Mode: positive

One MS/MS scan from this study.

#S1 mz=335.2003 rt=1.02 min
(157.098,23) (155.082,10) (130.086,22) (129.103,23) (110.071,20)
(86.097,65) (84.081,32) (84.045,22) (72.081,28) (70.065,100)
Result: Ion C14H28N3O6+, likely [M+H]+ of C14H27N3O6; structure open. What was isolated is the M+1 isotope of that ion. (p = 0.76)
